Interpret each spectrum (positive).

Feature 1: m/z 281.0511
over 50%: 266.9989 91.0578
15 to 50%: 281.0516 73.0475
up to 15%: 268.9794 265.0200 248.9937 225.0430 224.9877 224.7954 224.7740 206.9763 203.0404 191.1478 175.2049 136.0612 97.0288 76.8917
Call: Likely siloxane background ion. Observed at 20 s.

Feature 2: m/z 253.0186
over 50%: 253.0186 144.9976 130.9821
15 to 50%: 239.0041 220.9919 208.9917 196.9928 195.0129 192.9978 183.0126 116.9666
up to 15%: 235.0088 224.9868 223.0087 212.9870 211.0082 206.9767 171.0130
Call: Mass differences fit C2H4 to 224.9868, CH4O to 220.9919, C2H2O to 211.0082, C2H4O2 to 192.9978. Observed at 21 s.

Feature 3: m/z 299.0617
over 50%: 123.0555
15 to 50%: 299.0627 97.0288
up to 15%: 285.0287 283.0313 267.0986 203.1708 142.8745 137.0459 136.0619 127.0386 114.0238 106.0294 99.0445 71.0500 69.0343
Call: Candidate ion formulas, none certain: C13H16ClN2O2S+ (54% of fragment height); C10H11N4O7+ (56% of fragment height). The first would be C13H15ClN2O2S as [M+H]+. Under C13H16ClN2O2S+: assigned ions: 283.0313 C12H12ClN2O2S+, 123.0555 C6H7N2O+, 97.0288 C5H5O2+, 69.0343 C4H5O+. Observed at 21 s.

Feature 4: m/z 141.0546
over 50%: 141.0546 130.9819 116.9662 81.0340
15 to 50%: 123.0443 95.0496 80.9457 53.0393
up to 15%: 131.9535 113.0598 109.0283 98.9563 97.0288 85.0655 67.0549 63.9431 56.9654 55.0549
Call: Ion C7H9O3+, likely [M+H]+ of C7H8O3; structure open. Observed at 22 s.
Assigned peaks: m/z 53.0393 C4H5+ (loss of C3H4O3) | m/z 55.0549 C4H7+ (loss of C3H2O3) | m/z 67.0549 C5H7+ (loss of C2H2O3) | m/z 81.0340 C5H5O+ (loss of C2H4O2) | m/z 85.0655 C5H9O+ (loss of C2O2) | m/z 95.0496 C6H7O+ (loss of CH2O2) | m/z 97.0288 C5H5O2+ (loss of C2H4O) | m/z 109.0283 C6H5O2+ (loss of CH4O) | m/z 113.0598 C6H9O2+ (loss of CO) | m/z 123.0443 C7H7O2+ (loss of H2O) | m/z 141.0546 C7H9O3+ (precursor)
Possible structures for C7H8O3 [M+H]+ (probability): 1-acetyl-3-oxabicyclo[3.1.0]hexan-2-one, CC(=O)C12CC1COC2=O 0.08 | 4-(2-oxopropyl)-2H-furan-5-one, CC(=O)CC1=CCOC1=O 0.05 | 2-(2-oxopropyl)-2H-furan-5-one, CC(=O)CC1C=CC(=O)O1 0.05 | none of these 0.82

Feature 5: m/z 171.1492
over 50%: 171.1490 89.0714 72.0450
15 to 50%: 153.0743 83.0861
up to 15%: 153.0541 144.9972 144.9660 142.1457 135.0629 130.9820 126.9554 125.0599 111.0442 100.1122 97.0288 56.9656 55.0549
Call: Ion C9H19N2O+, likely [M+H]+ of C9H18N2O; structure open. Observed at 22 s.
Assigned peaks: m/z 55.0549 C4H7+ (loss of C5H12N2O) | m/z 72.0450 C3H6NO+ (loss of C6H13N) | m/z 83.0861 C6H11+ (loss of C3H8N2O) | m/z 89.0714 C3H9N2O+ (loss of C6H10) | m/z 100.1122 C6H14N+ (loss of C3H5NO) | m/z 171.1490 C9H19N2O+ (precursor)
Possible structures for C9H18N2O [M+H]+ (probability): 3-Cyclohexyl-1,1-dimethylurea, CN(C)C(=O)NC1CCCCC1 0.24 | none of these 0.76

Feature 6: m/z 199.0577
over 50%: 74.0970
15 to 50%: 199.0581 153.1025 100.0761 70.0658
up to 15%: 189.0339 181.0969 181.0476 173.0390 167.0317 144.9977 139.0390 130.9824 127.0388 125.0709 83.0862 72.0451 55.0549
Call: Mass differences fit H2O to 181.0476. By mass alone: 125.0709 C6H9N2O+. Observed at 22 s.

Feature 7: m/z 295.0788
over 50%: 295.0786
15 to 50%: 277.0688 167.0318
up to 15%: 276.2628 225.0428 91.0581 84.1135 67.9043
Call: Ion C12H16NaO7+, likely [M+Na]+ of C12H16O7; structure open. Observed at 23 s.
Assigned peaks: m/z 167.0318 C6H8NaO4+ (loss of C6H8O3) | m/z 277.0688 C12H14NaO6+ (loss of H2O) | m/z 295.0786 C12H16NaO7+ (precursor)

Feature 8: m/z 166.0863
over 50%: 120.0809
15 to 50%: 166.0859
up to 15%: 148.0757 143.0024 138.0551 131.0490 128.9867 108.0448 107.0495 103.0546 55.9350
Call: [M+H]+ of C9H11NO2, probably Phenylalanine, NC(Cc1ccccc1)C(=O)O. Observed at 23 s.
Assigned peaks: m/z 107.0495 C7H7O+ (loss of C2H5NO) | m/z 108.0448 C6H6NO+ (loss of C3H6O) | m/z 120.0809 C8H10N+ phenylalanine immonium | m/z 138.0551 C7H8NO2+ (loss of C2H4) | m/z 166.0859 C9H12NO2+ (precursor)
Possible structures for C9H11NO2 [M+H]+ (probability): Phenylalanine, NC(Cc1ccccc1)C(=O)O 0.76 | none of these 0.24

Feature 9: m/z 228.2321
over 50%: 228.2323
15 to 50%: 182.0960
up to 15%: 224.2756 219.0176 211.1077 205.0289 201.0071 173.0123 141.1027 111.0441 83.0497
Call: Tentative composition C14H30NO+. This scan alone may not settle the call. Observed at 25 s.

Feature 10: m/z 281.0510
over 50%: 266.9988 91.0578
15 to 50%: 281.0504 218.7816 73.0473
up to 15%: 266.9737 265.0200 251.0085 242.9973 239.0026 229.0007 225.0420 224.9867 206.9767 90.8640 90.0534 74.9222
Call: Likely siloxane background ion. Observed at 25 s.

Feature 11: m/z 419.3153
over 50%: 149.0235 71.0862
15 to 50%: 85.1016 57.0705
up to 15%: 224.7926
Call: Ion C26H43O4+, likely [M+H]+ of C26H42O4; structure open. Likely class: Benzene and substituted derivatives. Observed at 25 s.
Assigned peaks: m/z 57.0705 C4H9+ | m/z 71.0862 C5H11+ | m/z 85.1016 C6H13+ | m/z 149.0235 C8H5O3+
Possible structures for C26H42O4 [M+H]+ (probability): Diisononyl phthalate, CC(C)CCCCCCOC(=O)c1ccccc1C(=O)OCCCCCCC(C)C 0.30 | Bis(3,5,5-trimethylhexyl) phthalate, CC(CCOC(=O)c1ccccc1C(=O)OCCC(C)CC(C)(C)C)CC(C)(C)C 0.05 | bis(2,4-dimethylheptyl) benzene-1,2-dicarboxylate, CCCC(C)CC(C)COC(=O)c1ccccc1C(=O)OCC(C)CC(C)CCC 0.03 | none of these 0.62

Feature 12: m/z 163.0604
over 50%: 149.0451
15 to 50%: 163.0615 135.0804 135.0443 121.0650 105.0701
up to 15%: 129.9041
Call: Likely siloxane background ion. Observed at 25 s.

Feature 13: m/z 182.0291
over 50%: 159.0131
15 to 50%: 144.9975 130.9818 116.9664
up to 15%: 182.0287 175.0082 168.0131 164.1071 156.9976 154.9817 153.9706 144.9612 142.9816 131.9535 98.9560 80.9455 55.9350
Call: Likely inorganic or metal-containing ion. This scan alone may not settle the call. Observed at 26 s.

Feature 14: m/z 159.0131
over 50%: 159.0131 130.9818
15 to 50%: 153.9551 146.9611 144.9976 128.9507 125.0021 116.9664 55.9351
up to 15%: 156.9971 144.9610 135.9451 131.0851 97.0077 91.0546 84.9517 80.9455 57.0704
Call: Likely inorganic or metal-containing ion. Observed at 27 s.

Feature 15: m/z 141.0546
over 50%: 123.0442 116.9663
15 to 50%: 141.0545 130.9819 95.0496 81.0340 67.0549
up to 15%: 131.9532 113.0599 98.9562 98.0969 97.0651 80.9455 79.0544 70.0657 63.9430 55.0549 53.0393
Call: Ion C7H9O3+, likely [M+H]+ of C7H8O3; structure open. Observed at 27 s.
Assigned peaks: m/z 53.0393 C4H5+ (loss of C3H4O3) | m/z 55.0549 C4H7+ (loss of C3H2O3) | m/z 67.0549 C5H7+ (loss of C2H2O3) | m/z 81.0340 C5H5O+ (loss of C2H4O2) | m/z 95.0496 C6H7O+ (loss of CH2O2) | m/z 97.0651 C6H9O+ (loss of CO2) | m/z 113.0599 C6H9O2+ (loss of CO) | m/z 123.0442 C7H7O2+ (loss of H2O) | m/z 141.0545 C7H9O3+ (precursor)
Possible structures for C7H8O3 [M+H]+ (probability): 1-acetyl-3-oxabicyclo[3.1.0]hexan-2-one, CC(=O)C12CC1COC2=O 0.08 | 4-(2-oxopropyl)-2H-furan-5-one, CC(=O)CC1=CCOC1=O 0.05 | 2-(2-oxopropyl)-2H-furan-5-one, CC(=O)CC1C=CC(=O)O1 0.05 | none of these 0.82

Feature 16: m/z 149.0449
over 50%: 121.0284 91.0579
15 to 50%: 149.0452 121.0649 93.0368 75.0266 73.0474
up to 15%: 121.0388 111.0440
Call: By mass alone: 111.0440 C6H7O2+. Observed at 29 s.

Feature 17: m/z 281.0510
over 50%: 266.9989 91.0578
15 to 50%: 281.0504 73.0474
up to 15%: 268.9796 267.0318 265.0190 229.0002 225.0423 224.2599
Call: Likely siloxane background ion. Observed at 30 s.

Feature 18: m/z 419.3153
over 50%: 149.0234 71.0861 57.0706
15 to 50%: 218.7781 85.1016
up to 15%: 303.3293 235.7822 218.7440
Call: Ion C26H43O4+, likely [M+H]+ of C26H42O4; structure open. Likely class: Benzene and substituted derivatives. Observed at 31 s.
Assigned peaks: m/z 57.0706 C4H9+ | m/z 71.0861 C5H11+ | m/z 85.1016 C6H13+ | m/z 149.0234 C8H5O3+
Possible structures for C26H42O4 [M+H]+ (probability): Diisononyl phthalate, CC(C)CCCCCCOC(=O)c1ccccc1C(=O)OCCCCCCC(C)C 0.30 | Bis(3,5,5-trimethylhexyl) phthalate, CC(CCOC(=O)c1ccccc1C(=O)OCCC(C)CC(C)(C)C)CC(C)(C)C 0.05 | bis(2,4-dimethylheptyl) benzene-1,2-dicarboxylate, CCCC(C)CC(C)COC(=O)c1ccccc1C(=O)OCC(C)CC(C)CCC 0.03 | none of these 0.62

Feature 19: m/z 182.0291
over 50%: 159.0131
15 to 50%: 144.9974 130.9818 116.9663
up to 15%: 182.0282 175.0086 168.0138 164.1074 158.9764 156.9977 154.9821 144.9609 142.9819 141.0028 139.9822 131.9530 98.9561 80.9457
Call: Likely inorganic or metal-containing ion. This scan alone may not settle the call. Observed at 31 s.

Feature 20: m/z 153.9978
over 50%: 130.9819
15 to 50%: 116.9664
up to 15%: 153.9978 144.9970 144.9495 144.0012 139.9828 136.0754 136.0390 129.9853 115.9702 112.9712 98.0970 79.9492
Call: Likely inorganic or metal-containing ion. Observed at 31 s.

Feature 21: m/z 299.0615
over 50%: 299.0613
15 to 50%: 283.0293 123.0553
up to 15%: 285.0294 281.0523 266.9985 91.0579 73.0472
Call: Mass differences fit H2O to 281.0523. Observed at 31 s.

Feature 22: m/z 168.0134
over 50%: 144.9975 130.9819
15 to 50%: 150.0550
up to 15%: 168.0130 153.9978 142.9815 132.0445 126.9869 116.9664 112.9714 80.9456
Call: Likely inorganic or metal-containing ion. This scan alone may not settle the call. Observed at 32 s.

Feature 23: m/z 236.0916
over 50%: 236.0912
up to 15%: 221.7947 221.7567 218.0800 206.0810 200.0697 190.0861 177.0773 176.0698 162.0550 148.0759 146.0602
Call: The ion is C12H14NO4+. This scan alone may not settle the call. Observed at 33 s.

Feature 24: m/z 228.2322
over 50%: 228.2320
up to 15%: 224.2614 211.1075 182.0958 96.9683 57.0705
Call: Tentative composition C14H30NO+. This scan alone may not settle the call. Observed at 35 s.

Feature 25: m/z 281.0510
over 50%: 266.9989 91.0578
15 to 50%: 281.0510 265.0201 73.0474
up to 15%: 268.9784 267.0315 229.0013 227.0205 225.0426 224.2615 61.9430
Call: Likely siloxane background ion. Observed at 36 s.

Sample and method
Listed for the study as a whole: Botrytis cinerea, Bacillus subtilis
Acquired on: Q Exactive HF
Method: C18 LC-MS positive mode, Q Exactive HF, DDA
Title: Botrytis-Bacillus - Interaction
